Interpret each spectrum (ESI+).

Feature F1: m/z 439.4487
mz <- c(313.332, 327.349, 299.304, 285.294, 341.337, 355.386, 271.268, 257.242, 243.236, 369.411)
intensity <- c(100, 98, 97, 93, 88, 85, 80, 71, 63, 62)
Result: Ion formula C29H59O2+; adduct and structure open. This scan alone may not settle the call. Much of the strong signal is not assigned to this ion. Elutes at 3892 s.

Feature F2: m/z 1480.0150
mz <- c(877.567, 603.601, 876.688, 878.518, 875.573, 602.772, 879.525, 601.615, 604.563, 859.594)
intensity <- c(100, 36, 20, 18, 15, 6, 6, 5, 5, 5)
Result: Ion formula probably C81H150NaO17P2+. This scan alone may not settle the call. Much of the strong signal is not assigned to this ion. Elutes at 4097 s.

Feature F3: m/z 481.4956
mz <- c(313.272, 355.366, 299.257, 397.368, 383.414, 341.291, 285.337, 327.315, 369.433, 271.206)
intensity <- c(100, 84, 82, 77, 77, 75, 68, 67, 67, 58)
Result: Ion formula probably C32H65O2+. This scan alone may not settle the call. Much of the strong signal is not assigned to this ion. Elutes at 4051 s.

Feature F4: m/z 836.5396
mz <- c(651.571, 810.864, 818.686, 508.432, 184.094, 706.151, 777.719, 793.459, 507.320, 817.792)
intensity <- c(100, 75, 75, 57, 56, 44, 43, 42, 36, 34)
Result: Ion formula C46H79NO10P+; adduct and structure open. This scan alone may not settle the call. Elutes at 4087 s.

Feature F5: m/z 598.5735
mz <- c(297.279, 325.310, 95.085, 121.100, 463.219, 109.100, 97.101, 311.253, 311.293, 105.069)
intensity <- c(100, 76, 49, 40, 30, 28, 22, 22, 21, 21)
ion <- c("C19H37O2+", "C21H41O2+", "C7H11+", "C9H13+", NA, "C8H13+", "C7H13+", NA, "C20H39O2+", "C8H9+")
Result: C37H76NO4+; most likely C37H72O4 as [M+NH4]+. No structure assigned. Elutes at 4027 s.
Ranked candidates for C37H72O4 [M+NH4]+: 2-hexadecanoyloxypentyl hexadecanoate, CCCCCCCCCCCCCCCC(=O)OCC(CCC)OC(=O)CCCCCCCCCCCCCCC, p=10%; 1-hexadecanoyloxypropan-2-yl octadecanoate, CCCCCCCCCCCCCCCCCC(=O)OC(C)COC(=O)CCCCCCCCCCCCCCC, p=8%; 2-hexadecanoyloxypropyl octadecanoate, CCCCCCCCCCCCCCCCCC(=O)OCC(C)OC(=O)CCCCCCCCCCCCCCC, p=7%; (2-hexadecanoyloxy-3-methylbutyl) hexadecanoate, CCCCCCCCCCCCCCCC(=O)OCC(OC(=O)CCCCCCCCCCCCCCC)C(C)C, p=3%; something else, p=72%

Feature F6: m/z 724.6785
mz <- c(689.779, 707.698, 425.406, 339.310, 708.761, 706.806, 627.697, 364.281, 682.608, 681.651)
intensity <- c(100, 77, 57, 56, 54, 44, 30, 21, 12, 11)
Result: Ion formula probably C45H90NO5+. Much of the strong signal is not assigned to this ion. Elutes at 4099 s.

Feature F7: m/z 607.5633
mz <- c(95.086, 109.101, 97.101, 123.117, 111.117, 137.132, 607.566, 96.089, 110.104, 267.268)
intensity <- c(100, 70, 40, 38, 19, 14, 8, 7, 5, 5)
ion <- c("C7H11+", "C8H13+", "C7H13+", "C9H15+", "C8H15+", "C10H17+", "precursor", NA, NA, "C18H35O+")
Result: Ion formula C39H75O4+; adduct and structure open. Class: Glycerolipids. Elutes at 3907 s.

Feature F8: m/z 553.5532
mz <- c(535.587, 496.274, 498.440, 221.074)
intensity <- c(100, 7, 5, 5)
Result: Ion formula probably C36H73O3+. This scan alone may not settle the call. Elutes at 4051 s.

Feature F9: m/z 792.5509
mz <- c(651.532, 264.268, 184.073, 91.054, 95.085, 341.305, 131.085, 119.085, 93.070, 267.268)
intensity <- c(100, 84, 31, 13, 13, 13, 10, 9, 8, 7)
ion <- c(NA, "C18H34N+", "C5H15NO4P+", "C7H7+", "C7H11+", "C21H41O3+", "C10H11+", "C9H11+", "C7H9+", "C18H35O+")
Result: Ion formula C45H79NO8P+; adduct and structure open. Class: Glycerophospholipids. Elutes at 3946 s.

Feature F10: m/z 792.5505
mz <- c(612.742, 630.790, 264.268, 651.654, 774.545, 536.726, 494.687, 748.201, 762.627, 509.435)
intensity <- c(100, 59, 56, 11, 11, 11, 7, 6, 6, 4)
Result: Ion formula C45H79NO8P+; adduct and structure open. This scan alone may not settle the call. Elutes at 4072 s.

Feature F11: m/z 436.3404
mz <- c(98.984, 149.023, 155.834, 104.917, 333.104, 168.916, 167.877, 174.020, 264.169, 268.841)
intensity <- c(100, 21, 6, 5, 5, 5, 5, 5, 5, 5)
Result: Ion formula probably C26H46NO4+. This scan alone may not settle the call. Much of the strong signal is not assigned to this ion. Elutes at 3942 s.

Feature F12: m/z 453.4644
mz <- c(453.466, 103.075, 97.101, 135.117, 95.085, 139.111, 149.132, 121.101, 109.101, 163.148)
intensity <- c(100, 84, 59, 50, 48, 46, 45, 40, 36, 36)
ion <- c("precursor", "C5H11O2+", "C7H13+", "C10H15+", "C7H11+", "C9H15O+", "C11H17+", "C9H13+", "C8H13+", "C12H19+")
Result: Tentatively methyl nonacosanoate, CCCCCCCCCCCCCCCCCCCCCCCCCCCCC(=O)OC or a related isomer (C30H60O2, [M+H]+). Elutes at 3949 s.
Ranked candidates for C30H60O2 [M+H]+: methyl nonacosanoate, CCCCCCCCCCCCCCCCCCCCCCCCCCCCC(=O)OC, p=37%; ethyl octacosanoate, CCCCCCCCCCCCCCCCCCCCCCCCCCCC(=O)OCC, p=6%; Octyl docosanoate, CCCCCCCCCCCCCCCCCCCCCC(=O)OCCCCCCCC, p=4%; something else, p=53%

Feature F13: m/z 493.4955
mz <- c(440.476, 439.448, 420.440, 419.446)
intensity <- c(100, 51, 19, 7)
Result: Ion formula probably C33H65O2+. Another ion of the same compound would help confirm this. Much of the strong signal is not assigned to this ion. Elutes at 3896 s.

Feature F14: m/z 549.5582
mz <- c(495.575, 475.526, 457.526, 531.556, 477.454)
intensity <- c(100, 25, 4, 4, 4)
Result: Ion formula probably C37H73O2+. This scan alone may not settle the call. Much of the strong signal is not assigned to this ion. Elutes at 4102 s.

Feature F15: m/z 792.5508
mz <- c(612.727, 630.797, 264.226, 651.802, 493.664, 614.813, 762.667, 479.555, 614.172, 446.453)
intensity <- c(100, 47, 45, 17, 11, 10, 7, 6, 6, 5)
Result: Ion formula C45H79NO8P+; adduct and structure open. This scan alone may not settle the call. Much of the strong signal is not assigned to this ion. Elutes at 4012 s.

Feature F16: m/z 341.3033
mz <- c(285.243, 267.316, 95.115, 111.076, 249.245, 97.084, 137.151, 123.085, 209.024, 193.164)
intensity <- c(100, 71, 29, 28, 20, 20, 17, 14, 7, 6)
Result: Ion formula probably C21H41O3+. Elutes at 3917 s.

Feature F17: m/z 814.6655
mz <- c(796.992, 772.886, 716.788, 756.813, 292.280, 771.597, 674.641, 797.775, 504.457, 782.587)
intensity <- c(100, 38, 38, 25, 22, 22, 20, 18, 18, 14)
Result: Ion formula C47H93NO7P+; adduct and structure open. This scan alone may not settle the call. Elutes at 3977 s.

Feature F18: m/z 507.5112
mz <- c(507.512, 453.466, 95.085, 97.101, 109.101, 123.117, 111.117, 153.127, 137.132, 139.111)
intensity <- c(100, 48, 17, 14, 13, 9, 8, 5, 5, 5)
ion <- c("precursor", "C30H61O2+ (C4H6 lost)", "C7H11+", "C7H13+", "C8H13+", "C9H15+", "C8H15+", "C10H17O+", "C10H17+", "C9H15O+")
Result: Ion formula probably C34H67O2+. Elutes at 3948 s.

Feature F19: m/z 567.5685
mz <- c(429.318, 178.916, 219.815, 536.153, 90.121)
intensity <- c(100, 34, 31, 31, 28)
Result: Ion formula probably C37H75O3+. This scan alone may not settle the call. Elutes at 4101 s.

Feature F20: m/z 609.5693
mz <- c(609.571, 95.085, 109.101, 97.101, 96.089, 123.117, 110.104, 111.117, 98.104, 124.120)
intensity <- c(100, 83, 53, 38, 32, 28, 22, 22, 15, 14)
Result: Ion formula probably C39H75O4+. The selected precursor is its M+2 isotope peak. Elutes at 3913 s.

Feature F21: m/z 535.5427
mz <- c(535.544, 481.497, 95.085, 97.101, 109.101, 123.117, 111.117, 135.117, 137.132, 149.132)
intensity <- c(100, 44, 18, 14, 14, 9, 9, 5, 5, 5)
ion <- c("precursor", "C32H65O2+ (C4H6 lost)", "C7H11+", "C7H13+", "C8H13+", "C9H15+", "C8H15+", "C10H15+", "C10H17+", "C11H17+")
Result: Ion formula probably C36H71O2+. Another ion of the same compound would help confirm this. Elutes at 4051 s.

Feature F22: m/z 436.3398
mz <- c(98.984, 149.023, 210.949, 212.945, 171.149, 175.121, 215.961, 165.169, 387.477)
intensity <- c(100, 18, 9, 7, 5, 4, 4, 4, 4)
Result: Ion formula probably C26H46NO4+. Much of the strong signal is not assigned to this ion. Elutes at 4016 s.

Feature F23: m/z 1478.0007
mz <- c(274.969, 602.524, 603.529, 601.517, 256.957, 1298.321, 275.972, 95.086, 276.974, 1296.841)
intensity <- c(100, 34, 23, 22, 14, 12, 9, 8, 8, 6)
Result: Ion formula probably C81H146NaO17P2+. The selected precursor is its M+2 isotope peak. Elutes at 3953 s.

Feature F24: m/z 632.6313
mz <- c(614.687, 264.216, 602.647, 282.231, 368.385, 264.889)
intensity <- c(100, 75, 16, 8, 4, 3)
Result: Ion formula probably C42H82NO2+. This scan alone may not settle the call. Much of the strong signal is not assigned to this ion. Elutes at 3937 s.

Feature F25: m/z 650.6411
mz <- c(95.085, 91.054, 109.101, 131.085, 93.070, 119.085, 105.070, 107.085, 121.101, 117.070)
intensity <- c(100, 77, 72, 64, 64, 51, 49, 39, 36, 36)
ion <- c("C7H11+", "C7H7+", "C8H13+", "C10H11+", "C7H9+", "C9H11+", "C8H9+", "C8H11+", "C9H13+", "C9H9+")
Result: Ion formula probably C42H84NO3+. Another ion of the same compound would help confirm this. Elutes at 3937 s.

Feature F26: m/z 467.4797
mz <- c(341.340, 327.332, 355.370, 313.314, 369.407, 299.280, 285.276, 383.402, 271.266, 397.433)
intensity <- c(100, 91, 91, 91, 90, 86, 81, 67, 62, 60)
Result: Ion formula probably C31H63O2+. This scan alone may not settle the call. Much of the strong signal is not assigned to this ion. Elutes at 4004 s.

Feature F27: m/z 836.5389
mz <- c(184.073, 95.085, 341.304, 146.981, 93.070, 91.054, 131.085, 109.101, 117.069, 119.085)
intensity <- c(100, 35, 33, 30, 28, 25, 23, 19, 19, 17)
ion <- c("C5H15NO4P+", "C7H11+", "C21H41O3+", NA, "C7H9+", "C7H7+", "C10H11+", "C8H13+", "C9H9+", "C9H11+")
Result: Probably PS 40:6, C46H78NO10P, as [M+H]+. Elutes at 3896 s.

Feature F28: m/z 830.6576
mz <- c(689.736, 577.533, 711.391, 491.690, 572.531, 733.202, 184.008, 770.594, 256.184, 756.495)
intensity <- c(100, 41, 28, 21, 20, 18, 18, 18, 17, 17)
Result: Ion formula C47H93NO8P+; adduct and structure open. This scan alone may not settle the call. Elutes at 3922 s.

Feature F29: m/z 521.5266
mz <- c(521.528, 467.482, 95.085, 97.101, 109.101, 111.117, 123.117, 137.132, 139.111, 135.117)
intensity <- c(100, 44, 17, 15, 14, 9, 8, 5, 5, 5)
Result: Likely inorganic or metal-containing ion. This scan alone may not settle the call. Elutes at 4002 s.

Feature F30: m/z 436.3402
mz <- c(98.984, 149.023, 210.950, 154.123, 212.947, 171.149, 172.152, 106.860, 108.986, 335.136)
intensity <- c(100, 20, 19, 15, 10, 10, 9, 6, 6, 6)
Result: Ion formula probably C26H46NO4+. This scan alone may not settle the call. Much of the strong signal is not assigned to this ion. Elutes at 4079 s.

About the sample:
Organism: Mus musculus
MS platform: LTQ Orbitrap Velos
Time: 4 days
Extract: MPLEx chloroform/methanol, lipid phase
Strain: C57BL/6J
Treatment: wild-type West Nile virus
Method: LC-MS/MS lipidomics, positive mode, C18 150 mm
Material: brain cortex
Title: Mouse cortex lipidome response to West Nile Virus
Tags: omics, lipidomics, WNV
